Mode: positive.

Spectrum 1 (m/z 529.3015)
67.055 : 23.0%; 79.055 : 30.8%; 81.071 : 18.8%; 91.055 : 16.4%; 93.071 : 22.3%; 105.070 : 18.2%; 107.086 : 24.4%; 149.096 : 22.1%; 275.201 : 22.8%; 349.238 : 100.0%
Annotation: Likely formula C27H44O10 ([M+H]+, ion C27H45O10+). Confidence 0.80. Energy setting: 27.5.
Peak assignments: m/z 349.238 C21H33O4+; m/z 275.201 C18H27O2+; m/z 149.096 C10H13O+; m/z 107.086 C8H11+; m/z 105.070 C8H9+; m/z 93.071 C7H9+; m/z 91.055 C7H7+; m/z 81.071 C6H9+; m/z 79.055 C6H7+; m/z 67.055 C5H7+

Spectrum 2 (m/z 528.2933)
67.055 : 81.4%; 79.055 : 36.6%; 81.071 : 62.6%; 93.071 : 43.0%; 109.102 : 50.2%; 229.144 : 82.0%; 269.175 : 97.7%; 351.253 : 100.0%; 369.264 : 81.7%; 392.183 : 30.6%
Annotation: Fragments with one fitting formula: 109.102 C8H13+, 93.071 C7H9+, 81.071 C6H9+. Candidate ion formulas, none certain: C23H47NO10P+ (77% of fragment height); C28H43NNaO7+ (77% of fragment height). Energy setting: 27.5.

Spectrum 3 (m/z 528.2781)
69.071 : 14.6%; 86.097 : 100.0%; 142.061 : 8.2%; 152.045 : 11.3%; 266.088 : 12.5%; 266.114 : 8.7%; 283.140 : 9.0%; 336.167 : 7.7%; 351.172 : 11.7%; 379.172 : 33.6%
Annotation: Fragments with one fitting formula: 152.045 C6H6N3O2+, 142.061 C5H8N3O2+, 86.097 C5H12N+. Energy setting: 27.5.

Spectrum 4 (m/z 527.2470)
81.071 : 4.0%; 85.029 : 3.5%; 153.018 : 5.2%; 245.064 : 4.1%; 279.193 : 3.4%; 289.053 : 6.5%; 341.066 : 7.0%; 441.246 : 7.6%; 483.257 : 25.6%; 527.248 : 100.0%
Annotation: Ion formula probably C24H40NaO11+. Confidence 0.79. Energy setting: 27.5.
Peak assignments: m/z 527.248 C24H40NaO11+ (precursor); m/z 483.257 C23H40NaO9+; m/z 441.246 C21H38NaO8+; m/z 289.053 C9H14NaO9+; m/z 279.193 C15H28NaO3+; m/z 245.064 C8H14NaO7+; m/z 153.018 C7H5O4+; m/z 85.029 C4H5O2+; m/z 81.071 C6H9+

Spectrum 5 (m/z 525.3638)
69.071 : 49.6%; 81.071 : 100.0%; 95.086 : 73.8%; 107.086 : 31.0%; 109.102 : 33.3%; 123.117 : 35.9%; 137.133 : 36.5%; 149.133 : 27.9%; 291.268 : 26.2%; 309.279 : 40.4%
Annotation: Fragments with one fitting formula: 149.133 C11H17+, 137.133 C10H17+, 123.117 C9H15+, 109.102 C8H13+, 107.086 C8H11+, 95.086 C7H11+, 81.071 C6H9+. Energy setting: 27.5.

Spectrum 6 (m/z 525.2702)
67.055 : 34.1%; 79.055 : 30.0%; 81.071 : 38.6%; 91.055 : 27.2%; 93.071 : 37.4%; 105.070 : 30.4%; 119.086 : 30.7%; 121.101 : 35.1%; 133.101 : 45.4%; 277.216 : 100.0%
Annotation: Likely formula C27H40O10 ([M+H]+, ion C27H41O10+). Confidence 0.78. Energy setting: 27.5.
Peak assignments: m/z 277.216 C18H29O2+; m/z 133.101 C10H13+; m/z 121.101 C9H13+; m/z 119.086 C9H11+; m/z 105.070 C8H9+; m/z 93.071 C7H9+; m/z 91.055 C7H7+; m/z 81.071 C6H9+; m/z 79.055 C6H7+; m/z 67.055 C5H7+

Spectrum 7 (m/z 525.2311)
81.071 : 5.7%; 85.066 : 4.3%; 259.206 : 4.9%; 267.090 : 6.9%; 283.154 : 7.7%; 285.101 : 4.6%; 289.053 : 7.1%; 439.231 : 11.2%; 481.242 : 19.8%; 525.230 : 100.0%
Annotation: Ion formula probably C24H38NaO11+. Confidence 0.81. Energy setting: 27.5.
Peak assignments: m/z 525.230 C24H38NaO11+ (precursor); m/z 481.242 C23H38NaO9+; m/z 439.231 C21H36NaO8+; m/z 289.053 C9H14NaO9+; m/z 259.206 C18H27O+; m/z 85.066 C5H9O+; m/z 81.071 C6H9+

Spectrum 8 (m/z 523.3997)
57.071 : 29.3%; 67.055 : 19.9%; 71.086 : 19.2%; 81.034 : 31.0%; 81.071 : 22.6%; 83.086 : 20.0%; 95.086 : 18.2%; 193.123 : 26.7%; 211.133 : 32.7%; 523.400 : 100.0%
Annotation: Ion formula probably C31H55O6+. Confidence 0.81. Energy setting: 27.5.
Peak assignments: m/z 523.400 C31H55O6+ (precursor); m/z 211.133 C12H19O3+; m/z 193.123 C12H17O2+; m/z 95.086 C7H11+; m/z 83.086 C6H11+; m/z 81.071 C6H9+; m/z 81.034 C5H5O+; m/z 71.086 C5H11+; m/z 67.055 C5H7+; m/z 57.071 C4H9+

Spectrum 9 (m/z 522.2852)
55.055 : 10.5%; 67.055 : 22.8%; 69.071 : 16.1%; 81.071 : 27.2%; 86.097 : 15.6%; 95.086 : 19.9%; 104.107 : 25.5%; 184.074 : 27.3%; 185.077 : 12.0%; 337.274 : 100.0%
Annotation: A weak lead: LPS 18:2, C24H44NO9P, [M+H]+. Confidence 0.68. Energy setting: 27.5.
Peak assignments: m/z 337.274 C21H37O3+; m/z 184.074 C5H15NO4P+; m/z 104.107 C5H14NO+; m/z 95.086 C7H11+; m/z 86.097 C5H12N+; m/z 81.071 C6H9+; m/z 69.071 C5H9+; m/z 67.055 C5H7+; m/z 55.055 C4H7+

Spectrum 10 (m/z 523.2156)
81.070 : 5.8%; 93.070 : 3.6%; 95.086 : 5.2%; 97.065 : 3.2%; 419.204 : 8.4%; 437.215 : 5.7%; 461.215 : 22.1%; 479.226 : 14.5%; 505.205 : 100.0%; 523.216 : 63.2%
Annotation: Ion formula probably C24H36NaO11+. Confidence 0.83. Energy setting: 27.5.
Peak assignments: m/z 523.216 C24H36NaO11+ (precursor); m/z 505.205 C24H34NaO10+; m/z 479.226 C23H36NaO9+; m/z 461.215 C23H34NaO8+; m/z 437.215 C21H34NaO8+; m/z 419.204 C21H32NaO7+; m/z 95.086 C7H11+; m/z 81.070 C6H9+

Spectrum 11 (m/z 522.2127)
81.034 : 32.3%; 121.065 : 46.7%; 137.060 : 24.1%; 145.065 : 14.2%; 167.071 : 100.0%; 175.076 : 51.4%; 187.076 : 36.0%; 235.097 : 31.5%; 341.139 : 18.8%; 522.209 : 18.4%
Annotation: Candidate ion formulas, none certain: C29H32NO8+ (100% of fragment height). If C29H32NO8+: fragment formulas: 341.139 C20H21O5+, 235.097 C13H15O4+, 187.076 C12H11O2+, 175.076 C11H11O2+, 167.071 C9H11O3+, 145.065 C10H9O+, 137.060 C8H9O2+, 121.065 C8H9O+, 81.034 C5H5O+. Energy setting: 27.5.

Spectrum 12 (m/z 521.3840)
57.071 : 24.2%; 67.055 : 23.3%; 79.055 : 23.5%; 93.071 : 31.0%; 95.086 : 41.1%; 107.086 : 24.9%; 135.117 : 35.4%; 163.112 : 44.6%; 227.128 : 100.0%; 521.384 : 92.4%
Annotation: Ion formula probably C31H53O6+. Confidence 0.81. Energy setting: 27.5.
Peak assignments: m/z 521.384 C31H53O6+ (precursor); m/z 227.128 C12H19O4+; m/z 163.112 C11H15O+; m/z 135.117 C10H15+; m/z 107.086 C8H11+; m/z 95.086 C7H11+; m/z 93.071 C7H9+; m/z 79.055 C6H7+; m/z 67.055 C5H7+; m/z 57.071 C4H9+

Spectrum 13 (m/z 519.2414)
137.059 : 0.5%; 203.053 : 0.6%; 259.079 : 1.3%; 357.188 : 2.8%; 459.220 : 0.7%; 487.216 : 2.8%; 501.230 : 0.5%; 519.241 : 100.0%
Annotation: Likely formula C22H40O12 ([M+Na]+, ion C22H40NaO12+). Confidence 0.99. Energy setting: 27.5.
Peak assignments: m/z 519.241 C22H40NaO12+ (precursor); m/z 487.216 C21H36NaO11+; m/z 459.220 C20H36NaO10+; m/z 259.079 C9H16NaO7+; m/z 203.053 C6H12NaO6+; m/z 137.059 C8H9O2+
Possible structures for C22H40O12 [M+Na]+ (probability): CC(C)CCCCCCC(=O)OCC1OC(OC2OC(CO)C(O)C(O)C2O)C(O)C(O)C1O (0.04); COC(=O)CCCCCCCCOC1OC(C)C(O)C(O)C1OC1OC(CO)C(O)C(O)C1O (0.04); COC(=O)CCCCCCCCOC1CC(O)C(OC2OC(CO)C(O)C(O)C2O)C(CO)O1 (0.03); COC(=O)CCCCCCCCOC1OC(CO)C(O)CC1OC1OC(CO)C(O)C(O)C1O (0.03); CCCCCCCCCC(=O)OCC1OC(OC2OC(CO)C(O)C(O)C2O)C(O)C(O)C1O (0.03); something else (0.83)

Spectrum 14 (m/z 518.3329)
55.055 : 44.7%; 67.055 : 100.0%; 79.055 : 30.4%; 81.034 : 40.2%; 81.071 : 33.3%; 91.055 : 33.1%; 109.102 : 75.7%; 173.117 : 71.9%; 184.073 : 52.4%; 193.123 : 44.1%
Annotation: Fragments with one fitting formula: 173.117 C9H17O3+, 109.102 C8H13+, 91.055 C7H7+, 81.071 C6H9+, 81.034 C5H5O+, 79.055 C6H7+. Energy setting: 27.5.

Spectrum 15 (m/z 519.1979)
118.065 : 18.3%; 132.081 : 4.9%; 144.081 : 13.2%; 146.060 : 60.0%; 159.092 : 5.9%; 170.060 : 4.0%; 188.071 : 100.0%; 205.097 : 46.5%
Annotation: Candidate ion formulas, none certain: C25H31N2O10+ (92% of fragment height). If C25H31N2O10+: fragments: 205.097 C11H13N2O2+, 188.071 C11H10NO2+, 170.060 C11H8NO+, 159.092 C10H11N2+, 146.060 C9H8NO+, 144.081 C10H10N+, 132.081 C9H10N+, 118.065 C8H8N+. Energy setting: 27.5.

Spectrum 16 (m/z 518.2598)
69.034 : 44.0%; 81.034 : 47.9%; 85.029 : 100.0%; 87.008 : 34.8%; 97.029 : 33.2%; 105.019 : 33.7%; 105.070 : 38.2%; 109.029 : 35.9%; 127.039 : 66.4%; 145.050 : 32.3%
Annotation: Candidate ion formulas, none certain: C24H40NO11+ (94% of fragment height). If C24H40NO11+: assigned ions: 145.050 C6H9O4+, 127.039 C6H7O3+, 109.029 C6H5O2+, 105.070 C8H9+, 105.019 C3H5O4+, 97.029 C5H5O2+, 87.008 C3H3O3+, 85.029 C4H5O2+, 81.034 C5H5O+, 69.034 C4H5O+. Energy setting: 27.5.

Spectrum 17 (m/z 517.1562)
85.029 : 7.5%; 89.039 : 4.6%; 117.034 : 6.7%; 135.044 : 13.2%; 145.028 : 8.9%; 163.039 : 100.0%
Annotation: [M+H]+ of C22H28O14; a weak lead is O=C(C=Cc1ccc(OC2OC(CO)C(O)C(O)C2O)c(O)c1)OC1CC(O)(C(=O)O)CC(O)C1O or something close to it. Confidence 0.52. Energy setting: 27.5.
Peak assignments: m/z 163.039 C9H7O3+; m/z 145.028 C9H5O2+; m/z 135.044 C8H7O2+; m/z 117.034 C8H5O+; m/z 89.039 C7H5+; m/z 85.029 C4H5O2+
Possible structures for C22H28O14 [M+H]+ (probability): O=C(C=Cc1ccc(OC2OC(CO)C(O)C(O)C2O)c(O)c1)OC1CC(O)(C(=O)O)CC(O)C1O (0.13); 4-O-(4-O-glucopyranosylcaffeoyl)quinic acid, O=C(C=Cc1ccc(OC2OC(CO)C(O)C(O)C2O)c(O)c1)OC1C(O)CC(O)(C(=O)O)CC1O (0.06); something else (0.81)

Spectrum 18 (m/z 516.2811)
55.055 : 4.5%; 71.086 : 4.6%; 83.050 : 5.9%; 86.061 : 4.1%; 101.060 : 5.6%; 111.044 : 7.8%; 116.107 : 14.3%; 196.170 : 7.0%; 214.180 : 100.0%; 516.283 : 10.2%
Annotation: Ion formula probably C25H42NO10+. Confidence 0.76. Energy setting: 27.5.
Peak assignments: m/z 516.283 C25H42NO10+ (precursor); m/z 214.180 C12H24NO2+; m/z 196.170 C12H22NO+; m/z 116.107 C6H14NO+; m/z 111.044 C6H7O2+; m/z 101.060 C5H9O2+; m/z 86.061 C4H8NO+; m/z 83.050 C5H7O+; m/z 71.086 C5H11+; m/z 55.055 C4H7+

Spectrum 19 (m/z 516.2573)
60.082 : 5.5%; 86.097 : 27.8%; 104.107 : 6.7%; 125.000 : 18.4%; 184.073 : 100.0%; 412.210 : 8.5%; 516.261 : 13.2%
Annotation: A weak lead: PC 13:0;O3, C21H42NO11P, [M+H]+. Confidence 0.71. Energy setting: 27.5.
Peak assignments: m/z 516.261 C21H43NO11P+ (precursor); m/z 412.210 C17H35NO8P+; m/z 184.073 C5H15NO4P+; m/z 125.000 C2H6O4P+; m/z 104.107 C5H14NO+; m/z 86.097 C5H12N+; m/z 60.082 C3H10N+

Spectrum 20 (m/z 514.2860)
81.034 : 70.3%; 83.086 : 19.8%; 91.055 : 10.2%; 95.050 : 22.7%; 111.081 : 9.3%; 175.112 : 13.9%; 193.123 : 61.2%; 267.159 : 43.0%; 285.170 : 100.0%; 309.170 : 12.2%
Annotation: Likely formula C22H40O12 ([M+NH4]+, ion C22H44NO12+). Confidence 0.96. Energy setting: 27.5.
Peak assignments: m/z 267.159 C15H23O4+; m/z 193.123 C12H17O2+; m/z 175.112 C12H15O+; m/z 111.081 C7H11O+; m/z 95.050 C6H7O+; m/z 91.055 C7H7+; m/z 83.086 C6H11+; m/z 81.034 C5H5O+

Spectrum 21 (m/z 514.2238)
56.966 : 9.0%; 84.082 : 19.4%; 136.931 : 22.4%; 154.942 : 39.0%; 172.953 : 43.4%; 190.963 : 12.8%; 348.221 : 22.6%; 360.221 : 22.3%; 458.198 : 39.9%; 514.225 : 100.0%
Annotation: Fragments with one fitting formula: 84.082 C5H10N+. Candidate ion formulas, none certain: C26H37NNaO6S+ (72% of fragment height). Energy setting: 27.5.

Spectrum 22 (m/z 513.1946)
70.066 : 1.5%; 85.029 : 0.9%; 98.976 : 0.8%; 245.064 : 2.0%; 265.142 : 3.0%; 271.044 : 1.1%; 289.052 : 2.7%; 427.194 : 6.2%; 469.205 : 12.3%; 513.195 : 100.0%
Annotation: Precursor loses CO2 to 469.205, C3H2O3 to 427.194. Fragments with one fitting formula: 85.029 C4H5O2+. Energy setting: 27.5.

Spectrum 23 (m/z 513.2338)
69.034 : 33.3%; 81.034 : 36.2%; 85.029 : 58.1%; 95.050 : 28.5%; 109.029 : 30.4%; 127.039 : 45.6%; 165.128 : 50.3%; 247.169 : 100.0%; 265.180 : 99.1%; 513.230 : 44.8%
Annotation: Ion formula probably C25H37O11+. Confidence 0.57. Energy setting: 27.5.
Peak assignments: m/z 513.230 C25H37O11+ (precursor); m/z 265.180 C16H25O3+; m/z 247.169 C16H23O2+; m/z 165.128 C11H17O+; m/z 127.039 C6H7O3+; m/z 109.029 C6H5O2+; m/z 95.050 C6H7O+; m/z 85.029 C4H5O2+; m/z 81.034 C5H5O+; m/z 69.034 C4H5O+

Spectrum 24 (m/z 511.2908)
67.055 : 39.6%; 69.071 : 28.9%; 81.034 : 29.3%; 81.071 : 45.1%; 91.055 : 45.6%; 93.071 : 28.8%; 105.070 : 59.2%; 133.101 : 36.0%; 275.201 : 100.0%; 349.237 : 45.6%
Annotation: Ion formula probably C27H43O9+. Confidence 0.81. Energy setting: 27.5.
Peak assignments: m/z 349.237 C21H33O4+; m/z 275.201 C18H27O2+; m/z 133.101 C10H13+; m/z 105.070 C8H9+; m/z 93.071 C7H9+; m/z 91.055 C7H7+; m/z 81.071 C6H9+; m/z 81.034 C5H5O+; m/z 69.071 C5H9+; m/z 67.055 C5H7+

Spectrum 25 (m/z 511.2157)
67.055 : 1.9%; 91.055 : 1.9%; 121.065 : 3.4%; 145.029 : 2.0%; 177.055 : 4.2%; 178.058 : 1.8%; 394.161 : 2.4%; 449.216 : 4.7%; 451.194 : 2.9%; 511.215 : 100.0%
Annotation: Ion formula probably C23H36NaO11+. Confidence 0.59. Energy setting: 27.5.
Peak assignments: m/z 511.215 C23H36NaO11+ (precursor); m/z 451.194 C21H32NaO9+; m/z 449.216 C22H34NaO8+; m/z 394.161 C18H27NaO8+•; m/z 177.055 C10H9O3+; m/z 145.029 C9H5O2+; m/z 121.065 C8H9O+; m/z 91.055 C7H7+; m/z 67.055 C5H7+

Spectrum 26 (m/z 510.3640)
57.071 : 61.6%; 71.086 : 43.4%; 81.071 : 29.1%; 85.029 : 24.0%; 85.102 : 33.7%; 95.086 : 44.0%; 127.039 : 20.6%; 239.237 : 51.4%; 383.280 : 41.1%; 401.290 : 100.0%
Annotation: [M+NH4]+ of C25H48O9; a weak lead is CCCCCCCCCCCCCCCC(=O)OCC1OC(OCC(O)CO)C(O)C(O)C1O or something close to it. Confidence 0.51. Energy setting: 27.5.
Peak assignments: m/z 401.290 C22H41O6+; m/z 383.280 C22H39O5+; m/z 239.237 C16H31O+; m/z 127.039 C6H7O3+; m/z 95.086 C7H11+; m/z 85.102 C6H13+; m/z 85.029 C4H5O2+; m/z 81.071 C6H9+; m/z 71.086 C5H11+; m/z 57.071 C4H9+
Possible structures for C25H48O9 [M+NH4]+ (probability): CCCCCCCCCCCCCCCC(=O)OCC1OC(OCC(O)CO)C(O)C(O)C1O (0.23); something else (0.77)

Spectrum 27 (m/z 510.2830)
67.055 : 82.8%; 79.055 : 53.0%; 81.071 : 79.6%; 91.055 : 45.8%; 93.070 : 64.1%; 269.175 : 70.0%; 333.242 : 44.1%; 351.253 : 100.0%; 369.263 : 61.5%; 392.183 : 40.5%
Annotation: Fragments with one fitting formula: 93.070 C7H9+, 91.055 C7H7+, 81.071 C6H9+, 79.055 C6H7+. Energy setting: 27.5.

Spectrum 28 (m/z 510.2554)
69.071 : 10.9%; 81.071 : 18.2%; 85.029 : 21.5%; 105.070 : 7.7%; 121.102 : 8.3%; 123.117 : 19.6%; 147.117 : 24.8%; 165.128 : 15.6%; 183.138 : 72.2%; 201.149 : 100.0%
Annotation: Likely formula C22H36O12 ([M+NH4]+, ion C22H40NO12+). Confidence 0.81. Energy setting: 27.5.
Peak assignments: m/z 201.149 C11H21O3+; m/z 183.138 C11H19O2+; m/z 165.128 C11H17O+; m/z 147.117 C11H15+; m/z 123.117 C9H15+; m/z 121.102 C9H13+; m/z 105.070 C8H9+; m/z 85.029 C4H5O2+; m/z 81.071 C6H9+; m/z 69.071 C5H9+

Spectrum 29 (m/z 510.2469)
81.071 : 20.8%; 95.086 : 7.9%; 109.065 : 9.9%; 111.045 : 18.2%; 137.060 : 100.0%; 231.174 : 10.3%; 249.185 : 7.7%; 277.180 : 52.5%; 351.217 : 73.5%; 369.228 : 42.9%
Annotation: Precursor loses C2H8NO4P to 369.228. Candidate ion formulas, none certain: C22H41NO10P+ (94% of fragment height); C27H37NNaO7+ (94% of fragment height). If C22H41NO10P+: fragment formulas: 369.228 C20H33O6+, 351.217 C20H31O5+, 277.180 C17H25O3+, 249.185 C16H25O2+, 231.174 C16H23O+, 137.060 C8H9O2+, 111.045 C6H7O2+, 109.065 C7H9O+, 95.086 C7H11+, 81.071 C6H9+. Energy setting: 27.5.

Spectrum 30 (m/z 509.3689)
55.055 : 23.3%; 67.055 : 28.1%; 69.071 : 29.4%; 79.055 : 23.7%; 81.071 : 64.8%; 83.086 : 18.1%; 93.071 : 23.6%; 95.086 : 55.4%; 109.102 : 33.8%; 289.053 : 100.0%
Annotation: Fragments with one fitting formula: 109.102 C8H13+, 95.086 C7H11+, 93.071 C7H9+, 83.086 C6H11+, 81.071 C6H9+, 79.055 C6H7+. Energy setting: 27.5.

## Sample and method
Source given for the study: Calystegia hederacea
MS platform: Q Exactive
Study: Reference metabolome of Calystegia hederacea, several tissues, redundant spectra removed
